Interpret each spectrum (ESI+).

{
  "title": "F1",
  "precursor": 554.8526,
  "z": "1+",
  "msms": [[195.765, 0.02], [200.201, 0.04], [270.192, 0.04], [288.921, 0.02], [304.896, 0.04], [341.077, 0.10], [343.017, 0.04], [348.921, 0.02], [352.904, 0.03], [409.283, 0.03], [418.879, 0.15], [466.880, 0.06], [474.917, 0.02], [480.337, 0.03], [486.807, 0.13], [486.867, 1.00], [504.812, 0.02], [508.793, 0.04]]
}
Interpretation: Likely inorganic or metal-containing ion. Estimated probability 0.65. Eluted at 54 s.

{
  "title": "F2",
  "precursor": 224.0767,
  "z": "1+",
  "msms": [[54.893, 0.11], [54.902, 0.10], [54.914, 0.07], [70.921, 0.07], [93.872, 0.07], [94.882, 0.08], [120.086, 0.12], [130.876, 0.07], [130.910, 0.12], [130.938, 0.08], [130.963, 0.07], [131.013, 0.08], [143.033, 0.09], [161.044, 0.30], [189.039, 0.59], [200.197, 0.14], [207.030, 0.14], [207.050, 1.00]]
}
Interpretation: Tentative composition C7H14NO7+. Estimated probability 0.56. Eluted at 112 s.
Peaks: 207.050 C7H11O7+ | 189.039 C7H9O6+ | 161.044 C6H9O5+ | 143.033 C6H7O4+

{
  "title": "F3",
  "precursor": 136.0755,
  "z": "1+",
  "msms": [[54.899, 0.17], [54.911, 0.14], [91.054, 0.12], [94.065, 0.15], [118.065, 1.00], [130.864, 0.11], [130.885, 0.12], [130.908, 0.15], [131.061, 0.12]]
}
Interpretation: Ion formula C8H10NO+; adduct and structure open. A better scan would help confirm this. Estimated probability 0.97. Eluted at 124 s.
Peaks: 118.065 C8H8N+ | 94.065 C6H8N+ | 91.054 C7H7+

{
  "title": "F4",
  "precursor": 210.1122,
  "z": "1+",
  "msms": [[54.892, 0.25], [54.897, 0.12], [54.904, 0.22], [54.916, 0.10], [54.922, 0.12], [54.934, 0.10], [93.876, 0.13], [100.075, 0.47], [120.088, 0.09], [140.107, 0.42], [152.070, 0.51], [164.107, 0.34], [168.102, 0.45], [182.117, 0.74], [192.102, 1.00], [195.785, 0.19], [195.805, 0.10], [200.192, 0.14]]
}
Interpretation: Likely formula C11H15NO3 ([M+H]+, ion C11H16NO3+). Estimated probability 0.74. Eluted at 302 s.
Peaks: 192.102 C11H14NO2+ | 182.117 C10H16NO2+ | 168.102 C9H14NO2+ | 164.107 C10H14NO+ | 152.070 C8H10NO2+ | 140.107 C8H14NO+ | 100.075 C5H10NO+

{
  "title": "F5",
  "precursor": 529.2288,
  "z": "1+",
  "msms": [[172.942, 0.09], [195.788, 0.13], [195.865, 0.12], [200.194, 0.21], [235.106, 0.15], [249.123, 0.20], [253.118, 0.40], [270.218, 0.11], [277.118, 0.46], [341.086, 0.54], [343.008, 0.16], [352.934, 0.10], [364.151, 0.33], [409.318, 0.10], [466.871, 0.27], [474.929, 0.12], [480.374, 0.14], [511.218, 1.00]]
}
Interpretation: Tentative composition C26H33N4O8+. Estimated probability 0.82. Eluted at 326 s.
Peaks: 511.218 C26H31N4O7+ | 277.118 C14H17N2O4+ | 253.118 C12H17N2O4+ | 249.123 C13H17N2O3+

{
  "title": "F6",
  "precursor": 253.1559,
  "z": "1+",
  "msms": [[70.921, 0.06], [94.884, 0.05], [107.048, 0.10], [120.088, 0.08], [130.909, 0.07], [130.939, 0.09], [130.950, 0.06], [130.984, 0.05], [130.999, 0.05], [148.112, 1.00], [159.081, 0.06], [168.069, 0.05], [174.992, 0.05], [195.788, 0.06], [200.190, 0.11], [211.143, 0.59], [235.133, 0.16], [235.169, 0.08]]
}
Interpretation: Unassigned. Eluted at 405 s.

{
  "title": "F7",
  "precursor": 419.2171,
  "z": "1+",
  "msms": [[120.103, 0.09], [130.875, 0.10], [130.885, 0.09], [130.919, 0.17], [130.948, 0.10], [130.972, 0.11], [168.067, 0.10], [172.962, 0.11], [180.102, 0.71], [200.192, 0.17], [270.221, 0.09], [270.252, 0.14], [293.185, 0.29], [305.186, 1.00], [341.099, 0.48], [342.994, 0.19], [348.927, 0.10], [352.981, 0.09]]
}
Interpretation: Tentative composition C22H31N2O6+. Estimated probability 0.81. Eluted at 435 s.
Peaks: 305.186 C17H25N2O3+ | 293.185 C16H25N2O3+ | 270.221 C19H28N+ | 180.102 C10H14NO2+

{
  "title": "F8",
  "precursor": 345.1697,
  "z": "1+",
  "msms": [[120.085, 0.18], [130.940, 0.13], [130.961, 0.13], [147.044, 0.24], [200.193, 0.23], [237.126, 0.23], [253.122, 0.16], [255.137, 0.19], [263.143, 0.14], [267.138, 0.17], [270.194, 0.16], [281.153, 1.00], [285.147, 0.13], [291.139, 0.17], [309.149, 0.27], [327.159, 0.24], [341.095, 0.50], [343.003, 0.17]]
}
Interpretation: Likely formula C20H24O5 ([M+H]+, ion C20H25O5+). Estimated probability 0.78. Eluted at 443 s.
Chance of each structure for C20H24O5 [M+H]+: C=C1C(=O)C23CC1CCC2C12COC3(O)C(O)C1C(C)(C)C=CC2=O 29% | something else 71%
Peaks: 327.159 C20H23O4+ | 309.149 C20H21O3+ | 285.147 C18H21O3+ | 281.153 C19H21O2+ | 267.138 C18H19O2+ | 263.143 C19H19O+ | 255.137 C17H19O2+ | 253.122 C17H17O2+ | 237.126 C17H17O+ | 147.044 C9H7O2+

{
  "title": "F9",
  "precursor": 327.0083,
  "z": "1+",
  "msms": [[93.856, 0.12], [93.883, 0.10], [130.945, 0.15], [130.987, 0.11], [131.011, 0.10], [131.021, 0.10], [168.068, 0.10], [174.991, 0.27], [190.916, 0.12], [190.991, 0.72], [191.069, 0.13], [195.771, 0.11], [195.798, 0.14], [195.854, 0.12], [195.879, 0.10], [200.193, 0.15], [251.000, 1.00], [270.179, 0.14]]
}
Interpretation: Tentative composition C9H19Cl3O4P+. Eluted at 583 s.

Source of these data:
Organism or sample type: Homo sapiens
MS platform: LTQ Orbitrap
Sample metadata: time: 48 h; method: positive ionization, DDA, LTQ Orbitrap; material: urine; treatment: blueberry (Vaccinium corymbosum) supplement
Study: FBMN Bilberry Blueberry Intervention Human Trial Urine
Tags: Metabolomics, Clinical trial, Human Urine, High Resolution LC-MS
